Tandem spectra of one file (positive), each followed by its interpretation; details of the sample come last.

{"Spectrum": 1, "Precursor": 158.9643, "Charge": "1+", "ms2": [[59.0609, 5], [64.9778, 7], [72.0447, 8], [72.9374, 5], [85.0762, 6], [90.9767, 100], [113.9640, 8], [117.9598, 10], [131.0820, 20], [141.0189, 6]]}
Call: Likely inorganic or metal-containing ion. A better scan would help confirm this. Confidence 0.78. RT = 465 s

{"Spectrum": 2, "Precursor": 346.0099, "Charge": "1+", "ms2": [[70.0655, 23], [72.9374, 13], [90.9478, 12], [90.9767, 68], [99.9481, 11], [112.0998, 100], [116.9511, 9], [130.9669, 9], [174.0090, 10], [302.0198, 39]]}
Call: Probably not a sample metabolite as such: iron adduct ion, FeC10H14N2O8+. Confidence 0.71. RT = 466 s

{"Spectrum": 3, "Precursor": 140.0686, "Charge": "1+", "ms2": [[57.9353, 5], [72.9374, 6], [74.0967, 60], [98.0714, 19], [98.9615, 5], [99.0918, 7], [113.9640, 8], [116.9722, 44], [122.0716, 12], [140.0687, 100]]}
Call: By mass alone: 98.0714 C4H8N3+. RT = 466 s

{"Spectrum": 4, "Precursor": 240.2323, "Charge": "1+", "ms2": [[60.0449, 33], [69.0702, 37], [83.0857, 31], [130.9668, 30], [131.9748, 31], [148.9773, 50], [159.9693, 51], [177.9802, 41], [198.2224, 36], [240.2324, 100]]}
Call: Ion formula C15H30NO+; adduct and structure open. A better scan would help confirm this. RT = 466 s

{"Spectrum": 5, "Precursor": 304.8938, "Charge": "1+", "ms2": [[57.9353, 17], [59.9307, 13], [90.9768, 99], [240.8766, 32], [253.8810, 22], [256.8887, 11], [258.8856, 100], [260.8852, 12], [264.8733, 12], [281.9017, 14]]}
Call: Likely inorganic or metal-containing ion. Confidence 0.80. RT = 467 s

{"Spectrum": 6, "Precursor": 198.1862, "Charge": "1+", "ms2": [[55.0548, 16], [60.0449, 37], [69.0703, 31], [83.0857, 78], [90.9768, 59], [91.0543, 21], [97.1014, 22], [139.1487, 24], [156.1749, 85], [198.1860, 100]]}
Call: Tentative composition C12H24NO+. Confidence 0.58. RT = 462 s

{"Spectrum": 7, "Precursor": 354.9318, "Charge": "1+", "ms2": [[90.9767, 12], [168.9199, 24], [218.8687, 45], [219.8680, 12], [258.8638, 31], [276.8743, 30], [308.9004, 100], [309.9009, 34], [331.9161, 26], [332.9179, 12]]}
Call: Likely inorganic or metal-containing ion. Confidence 0.80. RT = 467 s

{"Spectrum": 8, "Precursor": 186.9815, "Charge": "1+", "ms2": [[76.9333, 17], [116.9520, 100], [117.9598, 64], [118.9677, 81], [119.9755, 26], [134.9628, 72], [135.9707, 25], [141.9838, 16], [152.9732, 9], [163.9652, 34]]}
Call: Likely inorganic or metal-containing ion. Confidence 0.80. RT = 467 s

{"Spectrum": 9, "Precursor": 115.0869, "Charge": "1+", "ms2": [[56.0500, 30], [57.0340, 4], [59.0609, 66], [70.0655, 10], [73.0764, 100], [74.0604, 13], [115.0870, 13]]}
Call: Likely formula C5H10N2O ([M+H]+, ion C5H11N2O+). Confidence 0.89. RT = 463 s.
Structure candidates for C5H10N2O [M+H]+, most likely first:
- N-(1-aminopropylidene)acetamide, CCC(N)=NC(C)=O, p=0.12
- N-ethanimidoyl-N-methylacetamide, CC(=N)N(C)C(C)=O, p=0.05
- not listed, p=0.83

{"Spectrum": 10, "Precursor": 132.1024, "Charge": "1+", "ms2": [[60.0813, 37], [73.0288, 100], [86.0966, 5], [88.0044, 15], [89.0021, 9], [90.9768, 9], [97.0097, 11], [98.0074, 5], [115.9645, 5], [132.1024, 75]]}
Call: [M]+ of C6H14NO2; best candidate, uncertain: 2-formyloxyethyl(trimethyl)azanium, C[N+](C)(C)CCOC=O. Likely class: Organonitrogen compounds. Confidence 0.52. RT = 463 s.
Structure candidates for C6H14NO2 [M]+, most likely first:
- 2-formyloxyethyl(trimethyl)azanium, C[N+](C)(C)CCOC=O, p=0.52
- not listed, p=0.48

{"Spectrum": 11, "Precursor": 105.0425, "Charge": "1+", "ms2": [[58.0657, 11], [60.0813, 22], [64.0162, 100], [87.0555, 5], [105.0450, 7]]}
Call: Tentative composition C4H6N2Na+. This ion alone may not settle the call. Confidence 0.89. RT = 463 s

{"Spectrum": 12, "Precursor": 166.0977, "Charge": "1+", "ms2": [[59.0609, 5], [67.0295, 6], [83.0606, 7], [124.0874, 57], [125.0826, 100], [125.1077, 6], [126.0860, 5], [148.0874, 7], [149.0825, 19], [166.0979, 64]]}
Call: Likely formula C8H11N3O ([M+H]+, ion C8H12N3O+). RT = 462 s

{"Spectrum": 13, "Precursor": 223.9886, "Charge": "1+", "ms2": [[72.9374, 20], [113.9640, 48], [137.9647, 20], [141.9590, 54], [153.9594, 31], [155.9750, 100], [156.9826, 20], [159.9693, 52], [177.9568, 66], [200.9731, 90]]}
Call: Likely inorganic or metal-containing ion. Confidence 0.80. RT = 465 s

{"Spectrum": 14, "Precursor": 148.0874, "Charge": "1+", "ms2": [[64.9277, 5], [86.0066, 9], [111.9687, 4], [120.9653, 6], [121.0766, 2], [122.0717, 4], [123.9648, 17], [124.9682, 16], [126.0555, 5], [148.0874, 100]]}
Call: Tentative composition C8H10N3+. This spectrum alone may not be enough to confirm it. RT = 468 s

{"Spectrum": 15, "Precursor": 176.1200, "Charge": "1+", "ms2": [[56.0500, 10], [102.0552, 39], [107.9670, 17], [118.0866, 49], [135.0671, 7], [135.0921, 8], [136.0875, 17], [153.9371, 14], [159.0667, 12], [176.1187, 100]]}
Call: Likely formula C10H13N3 ([M+H]+, ion C10H14N3+). RT = 464 s

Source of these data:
Species: Mus musculus
Instrument: Q Exactive
Study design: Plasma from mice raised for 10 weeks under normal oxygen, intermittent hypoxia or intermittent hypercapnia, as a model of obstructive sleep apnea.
Time: 10 weeks
Material: blood plasma
Data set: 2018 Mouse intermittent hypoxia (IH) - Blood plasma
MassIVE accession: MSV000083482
